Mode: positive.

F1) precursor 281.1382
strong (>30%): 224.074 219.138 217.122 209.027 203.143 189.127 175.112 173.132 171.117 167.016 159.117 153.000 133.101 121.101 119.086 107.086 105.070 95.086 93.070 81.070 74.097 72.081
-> Ion C15H21O5+, likely [M+H]+ of C15H20O5; structure open. Retention time: 4.0 min.
Assigned peaks: 81.070 = C6H9+ | 93.070 = C7H9+ | 95.086 = C7H11+ | 105.070 = C8H9+ | 107.086 = C8H11+ | 119.086 = C9H11+ | 171.117 = C13H15+ | 173.132 = C13H17+ | 175.112 = C12H15O+ | 189.127 = C13H17O+ (C2H4O4 lost) | 203.143 = C14H19O+ (CH2O4 lost) | 217.122 = C14H17O2+ (CH2O2 + H2O lost) | 219.138 = C14H19O2+ (CH2O3 lost)

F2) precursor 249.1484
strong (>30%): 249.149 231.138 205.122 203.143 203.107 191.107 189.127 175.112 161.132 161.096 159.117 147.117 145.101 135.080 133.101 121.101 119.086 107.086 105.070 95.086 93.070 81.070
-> Ion C15H21O3+, likely [M+H]+ of C15H20O3; structure open. Retention time: 4.1 min.
Assigned peaks: 81.070 = C6H9+ | 93.070 = C7H9+ | 95.086 = C7H11+ | 105.070 = C8H9+ | 107.086 = C8H11+ | 119.086 = C9H11+ | 147.117 = C11H15+ | 161.096 = C11H13O+ (C4H8O2 lost) | 161.132 = C12H17+ (C3H4O3 lost) | 175.112 = C12H15O+ (C3H6O2 lost) | 189.127 = C13H17O+ (C2H4O2 lost) | 191.107 = C12H15O2+ (C3H6O lost) | 203.107 = C13H15O2+ (C2H6O lost) | 203.143 = C14H19O+ (CH2O2 lost) | 205.122 = C13H17O2+ (C2H4O lost) | 231.138 = C15H19O2+ (H2O lost) | 249.149 = C15H21O3+ (precursor)
Possible structures for C15H20O3 [M+H]+ (probability): 0.21 Eremofortin B, CC(C)=C1CC2(C)C(=CC1=O)C1OC1C(O)C2C (in silico) | 0.79 other

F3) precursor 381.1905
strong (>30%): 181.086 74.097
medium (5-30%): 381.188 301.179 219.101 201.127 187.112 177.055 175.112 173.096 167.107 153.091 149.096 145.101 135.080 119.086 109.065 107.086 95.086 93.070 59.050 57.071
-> Ion C20H29O7+, likely [M+H]+ of C20H28O7; structure open. Retention time: 4.0 min.
Assigned peaks: 57.071 = C4H9+ | 59.050 = C3H7O+ | 93.070 = C7H9+ | 95.086 = C7H11+ | 107.086 = C8H11+ | 109.065 = C7H9O+ | 119.086 = C9H11+ | 153.091 = C9H13O2+ | 167.107 = C10H15O2+ | 173.096 = C12H13O+ | 175.112 = C12H15O+ | 177.055 = C10H9O3+ | 181.086 = C10H13O3+ | 187.112 = C13H15O+ | 201.127 = C14H17O+ | 219.101 = C13H15O3+ | 381.188 = C20H29O7+ (precursor)

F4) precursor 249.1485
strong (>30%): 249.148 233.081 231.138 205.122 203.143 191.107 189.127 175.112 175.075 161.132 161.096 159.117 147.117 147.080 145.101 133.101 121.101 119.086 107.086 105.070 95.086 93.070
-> Tentatively Eremofortin B, CC(C)=C1CC2(C)C(=CC1=O)C1OC1C(O)C2C or a related isomer (C15H20O3, [M+H]+). This structure is predicted, not taken from a compound database. Retention time: 4.0 min.
Assigned peaks: 93.070 = C7H9+ | 95.086 = C7H11+ | 105.070 = C8H9+ | 107.086 = C8H11+ | 119.086 = C9H11+ | 147.117 = C11H15+ | 161.096 = C11H13O+ (C4H8O2 lost) | 161.132 = C12H17+ (C3H4O3 lost) | 175.075 = C11H11O2+ (C4H10O lost) | 175.112 = C12H15O+ (C3H6O2 lost) | 189.127 = C13H17O+ (C2H4O2 lost) | 191.107 = C12H15O2+ (C3H6O lost) | 203.143 = C14H19O+ (CH2O2 lost) | 205.122 = C13H17O2+ (C2H4O lost) | 231.138 = C15H19O2+ (H2O lost) | 249.148 = C15H21O3+ (precursor)
Possible structures for C15H20O3 [M+H]+ (probability): 0.83 Eremofortin B, CC(C)=C1CC2(C)C(=CC1=O)C1OC1C(O)C2C (in silico) | 0.17 other

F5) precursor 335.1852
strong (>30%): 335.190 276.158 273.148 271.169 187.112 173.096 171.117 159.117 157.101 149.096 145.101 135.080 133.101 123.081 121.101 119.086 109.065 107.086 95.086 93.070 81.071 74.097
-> By mass alone: 171.117 C13H15+, 157.101 C12H13+, 119.086 C9H11+, 109.065 C7H9O+, 107.086 C8H11+, 95.086 C7H11+, 93.070 C7H9+, 81.071 C6H9+, 74.097 C4H12N+. Retention time: 4.1 min.

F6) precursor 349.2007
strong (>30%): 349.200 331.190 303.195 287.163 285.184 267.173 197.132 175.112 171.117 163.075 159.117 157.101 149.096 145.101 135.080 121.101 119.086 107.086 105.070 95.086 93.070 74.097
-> Ion C20H29O5+, likely [M+H]+ of C20H28O5; structure open. Retention time: 4.1 min.
Assigned peaks: 93.070 = C7H9+ | 95.086 = C7H11+ | 105.070 = C8H9+ | 107.086 = C8H11+ | 119.086 = C9H11+ | 157.101 = C12H13+ | 163.075 = C10H11O2+ | 171.117 = C13H15+ | 175.112 = C12H15O+ | 197.132 = C15H17+ | 331.190 = C20H27O4+ (H2O lost) | 349.200 = C20H29O5+ (precursor)

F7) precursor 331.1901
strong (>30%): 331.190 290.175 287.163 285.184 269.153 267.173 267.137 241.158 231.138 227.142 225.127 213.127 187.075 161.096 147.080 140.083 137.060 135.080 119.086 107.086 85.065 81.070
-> Ion C20H27O4+, likely [M+H]+ of C20H26O4; structure open. Retention time: 4.0 min.
Assigned peaks: 81.070 = C6H9+ | 85.065 = C5H9O+ | 107.086 = C8H11+ | 119.086 = C9H11+ | 137.060 = C8H9O2+ | 161.096 = C11H13O+ | 187.075 = C12H11O2+ | 213.127 = C15H17O+ | 231.138 = C15H19O2+ | 331.190 = C20H27O4+ (precursor)

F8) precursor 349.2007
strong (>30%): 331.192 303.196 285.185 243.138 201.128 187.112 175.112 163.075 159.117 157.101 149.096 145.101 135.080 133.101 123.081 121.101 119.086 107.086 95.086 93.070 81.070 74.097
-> Ion C20H29O5+, likely [M+H]+ of C20H28O5; structure open. Retention time: 4.0 min.
Assigned peaks: 81.070 = C6H9+ | 93.070 = C7H9+ | 95.086 = C7H11+ | 107.086 = C8H11+ | 119.086 = C9H11+ | 157.101 = C12H13+ | 163.075 = C10H11O2+ | 175.112 = C12H15O+ | 187.112 = C13H15O+ | 201.128 = C14H17O+ | 243.138 = C16H19O2+ | 285.185 = C19H25O2+ (CH2O2 + H2O lost) | 303.196 = C19H27O3+ (CH2O2 lost) | 331.192 = C20H27O4+ (H2O lost)

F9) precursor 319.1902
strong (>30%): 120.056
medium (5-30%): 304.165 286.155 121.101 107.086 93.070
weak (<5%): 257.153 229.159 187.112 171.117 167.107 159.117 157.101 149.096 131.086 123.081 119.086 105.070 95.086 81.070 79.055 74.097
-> Ion C19H27O4+, likely [M+H]+ of C19H26O4; structure open. Retention time: 4.0 min.

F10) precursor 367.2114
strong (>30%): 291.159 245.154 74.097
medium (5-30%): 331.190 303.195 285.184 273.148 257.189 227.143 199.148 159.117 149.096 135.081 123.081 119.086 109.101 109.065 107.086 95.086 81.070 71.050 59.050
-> Ion C20H31O6+, likely [M+H]+ of C20H30O6; structure open. Retention time: 4.0 min.
Assigned peaks: 59.050 = C3H7O+ | 71.050 = C4H7O+ | 81.070 = C6H9+ | 95.086 = C7H11+ | 107.086 = C8H11+ | 109.065 = C7H9O+ | 109.101 = C8H13+ | 119.086 = C9H11+ | 199.148 = C15H19+ | 245.154 = C16H21O2+ | 291.159 = C17H23O4+ (C3H8O2 lost) | 331.190 = C20H27O4+ (2 H2O lost)

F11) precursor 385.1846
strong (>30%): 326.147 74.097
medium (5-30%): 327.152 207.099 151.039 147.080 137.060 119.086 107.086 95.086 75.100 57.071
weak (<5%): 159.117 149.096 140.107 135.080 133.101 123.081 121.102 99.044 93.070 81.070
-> By mass alone: 119.086 C9H11+, 107.086 C8H11+, 95.086 C7H11+, 74.097 C4H12N+. Retention time: 3.9 min.

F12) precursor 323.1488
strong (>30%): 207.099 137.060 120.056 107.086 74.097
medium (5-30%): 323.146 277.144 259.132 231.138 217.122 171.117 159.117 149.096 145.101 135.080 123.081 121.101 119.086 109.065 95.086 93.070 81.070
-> Ion C17H23O6+, likely [M+H]+ of C17H22O6; structure open. Retention time: 4.0 min.
Assigned peaks: 81.070 = C6H9+ | 93.070 = C7H9+ | 95.086 = C7H11+ | 107.086 = C8H11+ | 109.065 = C7H9O+ | 119.086 = C9H11+ | 137.060 = C8H9O2+ | 171.117 = C13H15+ | 217.122 = C14H17O2+ | 231.138 = C15H19O2+ (C2H4O4 lost) | 277.144 = C16H21O4+ (CH2O2 lost) | 323.146 = C17H23O6+ (precursor)
Possible structures for C17H22O6 [M+H]+ (probability): 0.07 CC(C)(C)C12CC3OC(=O)C4(CCCC34C13COC(=O)C3O)O2 | 0.03 CC1CCC23C4C(=O)OC2(OC2OC(=O)C4C2(C)C3(C)C)C1O | 0.90 other

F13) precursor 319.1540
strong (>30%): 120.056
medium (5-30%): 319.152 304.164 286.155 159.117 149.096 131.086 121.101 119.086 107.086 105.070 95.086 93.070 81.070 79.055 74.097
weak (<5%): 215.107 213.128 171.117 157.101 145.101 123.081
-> Ion formula probably C18H23O5+. Retention time: 4.0 min.

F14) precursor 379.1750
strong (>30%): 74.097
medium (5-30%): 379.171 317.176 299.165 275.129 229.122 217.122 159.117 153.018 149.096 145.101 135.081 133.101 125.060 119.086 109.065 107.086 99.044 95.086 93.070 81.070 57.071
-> Ion C20H27O7+, likely [M+H]+ of C20H26O7; structure open. Retention time: 3.9 min.
Assigned peaks: 57.071 = C4H9+ | 81.070 = C6H9+ | 93.070 = C7H9+ | 95.086 = C7H11+ | 99.044 = C5H7O2+ | 107.086 = C8H11+ | 109.065 = C7H9O+ | 119.086 = C9H11+ | 125.060 = C7H9O2+ | 153.018 = C7H5O4+ | 217.122 = C14H17O2+ | 229.122 = C15H17O2+ | 275.129 = C16H19O4+ | 299.165 = C19H23O3+ (CH4O4 lost) | 317.176 = C19H25O4+ (CH2O3 lost)

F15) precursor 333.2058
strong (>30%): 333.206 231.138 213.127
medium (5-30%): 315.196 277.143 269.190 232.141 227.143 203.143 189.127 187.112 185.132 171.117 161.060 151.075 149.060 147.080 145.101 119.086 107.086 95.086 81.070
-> Ion C20H29O4+, likely [M+H]+ of C20H28O4; structure open. Retention time: 4.0 min.
Assigned peaks: 81.070 = C6H9+ | 95.086 = C7H11+ | 107.086 = C8H11+ | 119.086 = C9H11+ | 149.060 = C9H9O2+ | 151.075 = C9H11O2+ | 161.060 = C10H9O2+ | 171.117 = C13H15+ | 185.132 = C14H17+ | 187.112 = C13H15O+ | 189.127 = C13H17O+ | 203.143 = C14H19O+ | 213.127 = C15H17O+ | 231.138 = C15H19O2+ | 277.143 = C16H21O4+ (C4H8 lost) | 315.196 = C20H27O3+ (H2O lost) | 333.206 = C20H29O4+ (precursor)

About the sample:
Source given for the study: environmental samples
MS platform: Q Exactive HF
Study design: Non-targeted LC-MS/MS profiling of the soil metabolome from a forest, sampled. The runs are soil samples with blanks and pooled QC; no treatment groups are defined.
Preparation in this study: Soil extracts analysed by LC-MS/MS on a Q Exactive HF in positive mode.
Method: positive mode LC-MS/MS, Q Exactive HF
Material: forest soil
Setting: forest
Data set: Tuebingen Forest Soil Meta-Metabolome
Repository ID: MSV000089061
